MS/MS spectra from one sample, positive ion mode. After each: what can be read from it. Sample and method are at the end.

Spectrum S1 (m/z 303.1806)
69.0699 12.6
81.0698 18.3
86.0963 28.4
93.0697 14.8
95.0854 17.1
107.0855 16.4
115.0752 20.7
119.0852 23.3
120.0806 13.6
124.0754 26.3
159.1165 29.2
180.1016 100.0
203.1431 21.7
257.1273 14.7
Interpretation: Formula candidates: C16H23N4O2+ (score 0.61, explains 96%). The first would be C16H22N4O2 as [M+H]+. Under C16H23N4O2+: fragment formulas: 257.1273 C15H17N2O2+, 203.1431 C14H19O+, 180.1016 C10H14NO2+, 159.1165 C12H15+, 124.0754 C7H10NO+, 120.0806 C8H10N+, 119.0852 C9H11+, 115.0752 C6H11O2+, 107.0855 C8H11+, 95.0854 C7H11+, 93.0697 C7H9+, 86.0963 C5H12N+, 81.0698 C6H9+, 69.0699 C5H9+. Eluted at 4.4 min.

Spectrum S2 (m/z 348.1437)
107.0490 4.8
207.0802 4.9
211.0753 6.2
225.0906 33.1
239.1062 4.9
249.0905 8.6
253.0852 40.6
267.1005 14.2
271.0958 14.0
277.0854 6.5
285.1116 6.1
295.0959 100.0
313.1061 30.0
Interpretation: Tentatively O=C(O)CCc1ccc(O)c(-c2cc(CCC(=O)O)ccc2O)c1 (C18H18O6, [M+NH4]+). Eluted at 4.5 min.
Peak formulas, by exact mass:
  313.1061: C18H17O5+ loss of H2O + NH3
  295.0959: C18H15O4+ loss of 2 H2O + NH3
  285.1116: C17H17O4+ loss of CH5NO2
  277.0854: C18H13O3+ loss of H9NO3
  271.0958: C16H15O4+ loss of C2H7NO2
  267.1005: C17H15O3+ loss of CH7NO3
  253.0852: C16H13O3+ loss of C2H9NO3
  249.0905: C17H13O2+ loss of CH9NO4
  239.1062: C16H15O2+ loss of C2H7NO4
  225.0906: C15H13O2+ loss of C3H9NO4
  211.0753: C14H11O2+ loss of C4H11NO4
  207.0802: C15H11O+ loss of C3H11NO5
  107.0490: C7H7O+
Ranked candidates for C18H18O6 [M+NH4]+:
  O=C(O)CCc1ccc(O)c(-c2cc(CCC(=O)O)ccc2O)c1: 67%
  O=C(O)CCc1ccc(Oc2cc(CCC(=O)O)ccc2O)cc1: 5%
  none of these: 28%

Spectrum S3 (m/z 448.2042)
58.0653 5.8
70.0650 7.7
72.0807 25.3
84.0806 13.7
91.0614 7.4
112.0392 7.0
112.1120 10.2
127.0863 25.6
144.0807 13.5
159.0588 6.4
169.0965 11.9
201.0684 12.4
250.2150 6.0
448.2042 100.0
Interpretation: Formula candidates: C26H30N3O2S+ (score 0.47, explains 76%). Fragments with one fitting formula: 144.0807 C10H10N+, 127.0863 C6H11N2O+, 112.1120 C7H14N+, 112.0392 C5H6NO2+, 84.0806 C5H10N+, 72.0807 C4H10N+, 70.0650 C4H8N+, 58.0653 C3H8N+. Eluted at 3.0 min.

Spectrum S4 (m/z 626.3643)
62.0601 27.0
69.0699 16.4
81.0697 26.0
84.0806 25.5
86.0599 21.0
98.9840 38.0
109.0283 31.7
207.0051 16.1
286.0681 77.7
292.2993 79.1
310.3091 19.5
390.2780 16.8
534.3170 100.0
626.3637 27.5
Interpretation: Ion formula probably C29H57NO11P+. Eluted at 7.4 min.
Peak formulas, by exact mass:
  626.3637: C29H57NO11P+ (precursor)
  534.3170: C26H49NO8P+ loss of C3H8O3
  310.3091: C20H40NO+
  292.2993: C20H38N+
  286.0681: C8H17NO8P+
  207.0051: C6H8O6P+
  109.0283: C6H5O2+
  98.9840: H4O4P+
  86.0599: C4H8NO+
  84.0806: C5H10N+
  81.0697: C6H9+
  69.0699: C5H9+
  62.0601: C2H8NO+

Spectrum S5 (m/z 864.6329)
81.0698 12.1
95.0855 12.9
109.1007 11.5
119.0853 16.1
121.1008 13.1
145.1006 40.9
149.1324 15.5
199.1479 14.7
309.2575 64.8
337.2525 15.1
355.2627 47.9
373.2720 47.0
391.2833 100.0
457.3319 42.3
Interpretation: Fragments with one fitting formula: 149.1324 C11H17+, 145.1006 C11H13+, 121.1008 C9H13+, 119.0853 C9H11+, 109.1007 C8H13+, 95.0855 C7H11+, 81.0698 C6H9+. Eluted at 6.9 min.

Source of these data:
Organism: Mus musculus
Mass spectrometer: Q Exactive
Extract: 70% methanol
Material: feces
Genotype: heterozygous Baat knockout
Title: BAAT knockout mouse metabolome
MassIVE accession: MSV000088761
